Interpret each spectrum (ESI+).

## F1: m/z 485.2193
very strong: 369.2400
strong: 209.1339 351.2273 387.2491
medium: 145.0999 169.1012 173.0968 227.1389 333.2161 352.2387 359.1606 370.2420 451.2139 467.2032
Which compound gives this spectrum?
Ion formula probably C24H37O8S+. A better scan would help confirm this. Elutes at 249 s.

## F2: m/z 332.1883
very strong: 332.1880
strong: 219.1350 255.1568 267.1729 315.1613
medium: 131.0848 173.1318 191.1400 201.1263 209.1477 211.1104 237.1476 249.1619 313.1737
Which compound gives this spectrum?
Ion formula probably C16H30NO4S+. A better scan would help confirm this. Elutes at 250 s.

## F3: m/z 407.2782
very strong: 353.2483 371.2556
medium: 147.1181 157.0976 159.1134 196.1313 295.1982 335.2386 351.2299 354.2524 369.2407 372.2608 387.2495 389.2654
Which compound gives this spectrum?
Ion formula C24H39O5+; adduct and structure open. A better scan would help confirm this. Elutes at 250 s.

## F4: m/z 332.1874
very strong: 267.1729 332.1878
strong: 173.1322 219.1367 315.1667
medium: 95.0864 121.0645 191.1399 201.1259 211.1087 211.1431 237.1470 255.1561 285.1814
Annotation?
Ion formula probably C16H30NO4S+. A better scan would help confirm this. Elutes at 251 s.

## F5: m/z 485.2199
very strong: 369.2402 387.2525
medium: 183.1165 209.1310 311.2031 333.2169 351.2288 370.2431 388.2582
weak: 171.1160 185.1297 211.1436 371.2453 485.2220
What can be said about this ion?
Ion formula probably C24H37O8S+. A better scan would help confirm this. Much of the strong signal is not assigned to this ion. Elutes at 251 s.

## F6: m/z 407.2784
very strong: 353.2455 [C24H33O2+ (3 H2O lost)] 371.2570 [C24H35O3+ (2 H2O lost)]
strong: 196.1311 295.1997 389.2671 [C24H37O4+ (H2O lost)]
medium: 159.1134 168.1382 211.1486 [C16H19+] 335.2354 [C24H31O+ (H8O4 lost)] 354.2500 369.2396 372.2619 387.2527 405.2568
What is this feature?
[M+H]+ of C24H38O5; a weak lead is 3-Dehydrocholic acid, CC(CCC(=O)O)C1CCC2C3C(O)CC4CC(=O)CCC4(C)C3CC(O)C12C or something close to it. Likely class: Steroids and steroid derivatives. Estimated probability 0.52. Elutes at 251 s.
Possible structures for C24H38O5 [M+H]+ (probability): 3-Dehydrocholic acid, CC(CCC(=O)O)C1CCC2C3C(O)CC4CC(=O)CCC4(C)C3CC(O)C12C: 0.24; other: 0.76

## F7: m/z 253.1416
very strong: 137.0587 [C8H9O2+]
medium: 138.0615 235.1331 [C14H19O3+ (H2O lost)] 253.1400 [C14H21O4+ (precursor)]
weak: 105.0446 161.0603 167.0607 180.1035 190.0935 214.0368 221.0772 223.1121 240.1211 241.1308
Which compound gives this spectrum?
Likely formula C14H20O4 ([M+H]+, ion C14H21O4+). A better scan would help confirm this. Estimated probability 0.72. Elutes at 251 s.

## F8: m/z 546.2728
very strong: 412.2833 [C23H42NO3S+]
strong: 337.2532 413.2828 430.2909 448.3040 [C26H42NO5+ (H2O4S lost)]
medium: 158.0792 159.1178 223.1485 [C17H19+] 227.1419 [C16H19O+] 302.1993 [C23H26+•] 319.2400 [C24H31+] 338.2559 431.2948 449.3076
Identity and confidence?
Likely formula C26H43NO9S ([M+H]+, ion C26H44NO9S+). Likely class: Steroids and steroid derivatives. Estimated probability 0.75. Elutes at 251 s.
Possible structures for C26H43NO9S [M+H]+ (probability): CC(CCC(=O)NCC(=O)O)C1CCC2C3C(O)CC4CC(OS(=O)(=O)O)CCC4(C)C3CC(O)C12C: 0.31; CC(CCC(=O)NCC(=O)O)C1CCC2C3C(OS(=O)(=O)O)CC4CC(O)CCC4(C)C3CC(O)C12C: 0.20; other: 0.49

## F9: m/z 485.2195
very strong: 369.2414 [C21H37O3S+]
strong: 387.2516 [C24H35O4+ (H2O4S lost)]
medium: 183.1139 209.1289 311.1946 333.2162 351.2300 370.2439 388.2535 485.2218 [C24H37O8S+ (precursor)]
weak: 169.1009 [C13H13+] 227.1434 [C16H19O+] 293.1926 371.2561
Best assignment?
Ion formula probably C24H37O8S+. A better scan would help confirm this. Estimated probability 0.76. Elutes at 252 s.

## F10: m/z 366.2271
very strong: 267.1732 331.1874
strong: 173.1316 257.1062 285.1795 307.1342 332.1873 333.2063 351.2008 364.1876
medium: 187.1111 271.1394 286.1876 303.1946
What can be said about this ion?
Ion formula C20H32NO5+; adduct and structure open. Elutes at 252 s.

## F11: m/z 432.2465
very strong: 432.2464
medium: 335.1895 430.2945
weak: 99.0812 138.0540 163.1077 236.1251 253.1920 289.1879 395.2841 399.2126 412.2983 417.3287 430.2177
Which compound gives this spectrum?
Ion formula C21H35N3NaO5+; adduct and structure open. This ion alone may not settle the call. Elutes at 253 s.

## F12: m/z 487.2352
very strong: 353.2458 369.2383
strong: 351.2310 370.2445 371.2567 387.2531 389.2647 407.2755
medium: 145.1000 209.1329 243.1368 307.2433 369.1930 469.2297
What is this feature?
Ion formula probably C24H39O8S+. Much of the strong signal is not assigned to this ion. Elutes at 254 s.

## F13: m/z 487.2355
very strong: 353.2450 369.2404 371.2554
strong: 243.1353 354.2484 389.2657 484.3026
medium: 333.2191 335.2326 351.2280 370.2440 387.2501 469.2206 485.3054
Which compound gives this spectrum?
Ion formula probably C24H39O8S+. A better scan would help confirm this. Much of the strong signal is not assigned to this ion. Elutes at 255 s.

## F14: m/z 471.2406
very strong: 355.2627 [C21H39O2S+] 453.2269 [C24H37O6S+ (H2O lost)]
strong: 373.2748 471.2409 [C24H39O7S+ (precursor)]
medium: 121.1012 [C9H13+] 147.1166 [C11H15+] 207.1388 [C10H23O2S+] 337.2503 356.2665 454.2253
weak: 159.1156 [C12H15+] 161.1317 [C12H17+] 199.1419 245.1550 [C13H25O2S+]
Annotation?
Ion formula probably C24H39O7S+. Estimated probability 0.63. Elutes at 255 s.

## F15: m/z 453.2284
very strong: 453.2283 [C24H37O6S+ (precursor)]
strong: 355.2620 [C24H35O2+ (H2O4S lost)]
medium: 159.1128 261.1815 311.1277 [C16H23O4S+] 373.2741 [C24H37O3+ (SO3 lost)]
weak: 119.0860 [C9H11+] 131.0852 [C10H11+] 133.1014 [C10H13+] 143.0842 [C11H11+] 145.1006 [C11H13+] 161.1325 [C12H17+] 171.1175 185.1317 [C14H17+]
What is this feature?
Ion formula probably C24H37O6S+. This ion alone may not settle the call. Estimated probability 0.75. Elutes at 257 s.

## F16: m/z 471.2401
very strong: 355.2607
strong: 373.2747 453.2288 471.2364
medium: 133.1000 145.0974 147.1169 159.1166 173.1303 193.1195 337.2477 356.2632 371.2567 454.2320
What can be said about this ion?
Ion formula probably C24H39O7S+. Much of the strong signal is not assigned to this ion. Elutes at 258 s.

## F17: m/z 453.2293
very strong: 453.2285 [C24H37O6S+ (precursor)]
strong: 355.2625 [C24H35O2+ (H2O4S lost)]
medium: 133.1013 [C10H13+]
weak: 131.0849 [C10H11+] 135.1172 [C10H15+] 155.1109 159.1171 [C12H15+] 161.1314 [C12H17+] 201.1632 [C15H21+] 213.1632 [C16H21+] 247.1712 [C13H27O2S+] 337.2516 373.2733 [C24H37O3+ (SO3 lost)] 415.3170
Best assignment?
Ion formula probably C24H37O6S+. This ion alone may not settle the call. Estimated probability 0.75. Elutes at 258 s.

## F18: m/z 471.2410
very strong: 355.2625 [C21H39O2S+]
strong: 373.2729 [C24H37O3+ (H2O4S lost)] 453.2288 [C24H37O6S+ (H2O lost)]
medium: 147.1136 337.2508 353.2454 356.2581 374.2794 [C24H38O3+•] 454.2364 [C24H38O6S+•] 471.2378 [C24H39O7S+ (precursor)]
weak: 161.1311 [C12H17+] 193.1200 [C12H17O2+] 213.1613 [C16H21+] 371.2598 [C21H39O3S+ (C3O4 lost)]
Which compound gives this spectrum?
Ion formula probably C24H39O7S+. Likely class: Steroids and steroid derivatives. Estimated probability 0.78. Elutes at 259 s.

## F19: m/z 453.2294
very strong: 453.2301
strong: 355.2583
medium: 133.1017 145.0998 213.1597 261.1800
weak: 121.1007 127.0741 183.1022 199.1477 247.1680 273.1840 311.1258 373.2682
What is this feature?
Ion formula probably C24H37O6S+. This ion alone may not settle the call. Elutes at 259 s.

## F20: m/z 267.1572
very strong: 203.1409 [C14H19O+ (CH2O2 + H2O lost)]
medium: 128.0602 163.1121 [C11H15O+] 165.0919 173.0961 [C12H13O+ (C3H10O3 lost)] 180.1129 [C11H16O2+•] 193.0852 [C11H13O3+ (C4H10O lost)] 204.1410 232.1428
weak: 166.0940 166.1933 175.1637 221.1909 231.1368 [C15H19O2+ (2 H2O lost)]
What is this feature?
Likely formula C15H22O4 ([M+H]+, ion C15H23O4+). Estimated probability 0.78. Elutes at 265 s.

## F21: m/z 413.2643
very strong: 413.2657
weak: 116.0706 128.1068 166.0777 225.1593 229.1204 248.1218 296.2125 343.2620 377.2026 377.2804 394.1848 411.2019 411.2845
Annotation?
Ion formula probably C24H38NaO4+. A better scan would help confirm this. Elutes at 267 s.

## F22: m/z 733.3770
very strong: 355.2605 [C24H35O2+]
strong: 373.2713 [C24H37O3+]
medium: 231.1347 249.1475 [C15H21O3+] 356.2677 [C24H36O2+•] 374.2744 391.2858
weak: 185.1332 203.1441 213.1631 [C16H21+] 261.1830 [C17H25O2+] 337.2454 357.2677 375.2775
Best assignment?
Ion formula probably C39H57O13+. Estimated probability 0.57. Elutes at 269 s.

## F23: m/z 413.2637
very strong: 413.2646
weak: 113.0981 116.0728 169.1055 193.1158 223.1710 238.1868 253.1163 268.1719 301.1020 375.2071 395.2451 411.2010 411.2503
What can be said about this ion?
Ion formula probably C24H38NaO4+. A better scan would help confirm this. Elutes at 270 s.

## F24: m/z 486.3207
very strong: 355.2614 [C24H35O2+] 373.2711 [C24H37O3+] 486.3201 [C29H44NO5+ (precursor)]
medium: 356.2641 374.2748
weak: 157.0996 199.1482 [C15H19+] 213.1618 [C16H21+] 227.1825 245.1486 247.1652 313.2173 319.2397 [C24H31+] 337.2468
Best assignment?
Ion formula probably C29H44NO5+. Estimated probability 0.51. Elutes at 271 s.

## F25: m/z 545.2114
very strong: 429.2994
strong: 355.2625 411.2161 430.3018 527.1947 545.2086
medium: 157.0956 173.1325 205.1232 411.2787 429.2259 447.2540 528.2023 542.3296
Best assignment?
Low-mass fragments fit 173.1325 C13H17+. Elutes at 273 s.

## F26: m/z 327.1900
very strong: 116.0705 [C5H10NO2+]
strong: 168.1376 [C10H18NO+] 196.1318 [C11H18NO2+]
medium: 117.0722 131.0841 [C10H11+] 184.1344 245.1887 289.1808 293.2091 311.1968 325.2111 327.1891 [C16H27N2O5+ (precursor)]
weak: 156.1366 [C9H18NO+] 189.1216 [C8H17N2O3+]
Annotation?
Ion formula probably C16H27N2O5+. Estimated probability 0.59. Elutes at 275 s.

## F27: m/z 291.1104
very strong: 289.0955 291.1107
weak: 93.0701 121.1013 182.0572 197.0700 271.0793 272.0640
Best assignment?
Ion formula probably C18H15N2O2+. Elutes at 276 s.

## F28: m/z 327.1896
very strong: 116.0708 [C5H10NO2+] 196.1314 [C11H18NO2+]
medium: 168.1324 184.1302 307.1806 327.1902 [C16H27N2O5+ (precursor)]
weak: 121.0609 [C3H9N2O3+] 121.1033 127.1079 133.0664 168.0777 197.1350 275.1602 [C12H23N2O5+ (C4H4 lost)] 291.1943
Annotation?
Likely formula C16H26N2O5 ([M+H]+, ion C16H27N2O5+). A better scan would help confirm this. Estimated probability 0.78. Elutes at 276 s.

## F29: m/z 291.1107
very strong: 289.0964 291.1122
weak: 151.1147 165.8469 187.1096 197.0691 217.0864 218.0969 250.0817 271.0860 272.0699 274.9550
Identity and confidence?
Ion formula probably C18H15N2O2+. Elutes at 277 s.

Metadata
Sample origin: Mus musculus
Mass spectrometer: maXis
Preparation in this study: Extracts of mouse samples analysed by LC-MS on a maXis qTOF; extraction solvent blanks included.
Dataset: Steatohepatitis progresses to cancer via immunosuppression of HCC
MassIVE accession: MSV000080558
